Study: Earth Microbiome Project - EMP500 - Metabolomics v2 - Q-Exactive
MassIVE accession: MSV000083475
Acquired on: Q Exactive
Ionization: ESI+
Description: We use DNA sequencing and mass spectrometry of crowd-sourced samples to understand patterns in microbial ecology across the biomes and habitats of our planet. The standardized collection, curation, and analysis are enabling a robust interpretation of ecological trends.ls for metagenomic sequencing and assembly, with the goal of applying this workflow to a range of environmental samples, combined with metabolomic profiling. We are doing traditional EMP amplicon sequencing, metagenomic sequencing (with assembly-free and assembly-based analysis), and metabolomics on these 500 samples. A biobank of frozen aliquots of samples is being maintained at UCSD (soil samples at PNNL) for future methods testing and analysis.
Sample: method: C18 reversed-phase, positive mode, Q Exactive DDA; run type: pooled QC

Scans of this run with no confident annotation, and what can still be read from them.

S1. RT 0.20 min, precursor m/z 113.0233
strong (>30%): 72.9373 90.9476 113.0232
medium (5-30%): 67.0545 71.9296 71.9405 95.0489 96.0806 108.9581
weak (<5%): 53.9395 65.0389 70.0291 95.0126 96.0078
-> Ion formula probably C5H5O3+. Much of the strong signal is not assigned to this ion.

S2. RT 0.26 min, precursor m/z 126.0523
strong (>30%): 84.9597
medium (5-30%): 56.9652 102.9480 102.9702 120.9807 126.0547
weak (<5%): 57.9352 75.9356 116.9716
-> Likely inorganic or metal-containing ion. (p = 0.80)

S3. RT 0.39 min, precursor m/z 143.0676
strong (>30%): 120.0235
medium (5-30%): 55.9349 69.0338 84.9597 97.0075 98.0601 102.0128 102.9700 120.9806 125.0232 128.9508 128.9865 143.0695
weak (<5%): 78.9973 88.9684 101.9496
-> No confident match or formula.

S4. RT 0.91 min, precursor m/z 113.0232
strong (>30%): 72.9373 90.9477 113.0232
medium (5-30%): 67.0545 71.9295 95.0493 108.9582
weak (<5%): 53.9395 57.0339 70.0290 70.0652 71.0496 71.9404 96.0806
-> Ion formula probably C5H5O3+. Much of the strong signal is not assigned to this ion.

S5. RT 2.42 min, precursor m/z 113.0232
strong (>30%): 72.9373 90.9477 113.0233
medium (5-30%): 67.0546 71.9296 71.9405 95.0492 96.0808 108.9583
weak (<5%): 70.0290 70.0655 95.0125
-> Ion formula probably C5H5O3+. Much of the strong signal is not assigned to this ion.

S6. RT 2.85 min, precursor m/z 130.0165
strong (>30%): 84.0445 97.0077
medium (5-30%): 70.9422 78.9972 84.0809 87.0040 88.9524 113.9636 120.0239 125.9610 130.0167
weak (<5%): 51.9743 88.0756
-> No annotation.

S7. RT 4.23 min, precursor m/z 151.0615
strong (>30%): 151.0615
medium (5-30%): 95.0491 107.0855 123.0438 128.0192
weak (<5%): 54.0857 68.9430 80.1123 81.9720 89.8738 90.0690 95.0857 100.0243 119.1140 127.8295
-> Ion formula probably C6H7N4O+. The call may need more than this one scan.

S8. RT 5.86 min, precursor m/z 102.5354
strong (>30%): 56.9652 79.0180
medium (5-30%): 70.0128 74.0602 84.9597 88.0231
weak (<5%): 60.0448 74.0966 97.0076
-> No confident match or formula.

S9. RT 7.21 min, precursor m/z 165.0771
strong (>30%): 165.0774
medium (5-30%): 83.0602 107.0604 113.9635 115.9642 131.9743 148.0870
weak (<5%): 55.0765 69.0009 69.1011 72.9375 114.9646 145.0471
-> Not annotated.

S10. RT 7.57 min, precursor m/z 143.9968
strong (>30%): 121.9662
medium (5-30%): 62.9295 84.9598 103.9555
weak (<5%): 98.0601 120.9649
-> Likely inorganic or metal-containing ion. (p = 0.80)

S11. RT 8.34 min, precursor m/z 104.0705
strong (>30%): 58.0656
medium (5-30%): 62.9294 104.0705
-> C4H10NO2+; most likely C4H9NO2 as [M+H]+. No structure assigned. (p = 0.84).
Ranked candidates for C4H9NO2 [M+H]+: 2-aminobutyric acid, CCC(N)C(=O)O (9%) | N-Ethylglycine, CCNCC(=O)O (4%) | Dimethylglycine, CN(C)CC(=O)O (4%) | none of these (83%)
Peak formulas, by exact mass: 58.0656 = C3H8N+ (loss of CH2O2) | 104.0705 = C4H10NO2+ (precursor)

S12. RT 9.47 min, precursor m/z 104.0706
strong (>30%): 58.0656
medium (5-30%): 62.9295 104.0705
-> C4H10NO2+; most likely C4H9NO2 as [M+H]+. No structure assigned. (p = 0.89).
Ranked candidates for C4H9NO2 [M+H]+: Dimethylglycine, CN(C)CC(=O)O (27%) | N-Ethylglycine, CCNCC(=O)O (9%) | 3-amino-1-hydroxybutan-2-one, CC(N)C(=O)CO (6%) | none of these (58%)
Peak formulas, by exact mass: 58.0656 = C3H8N+ (loss of CH2O2) | 104.0705 = C4H10NO2+ (precursor)
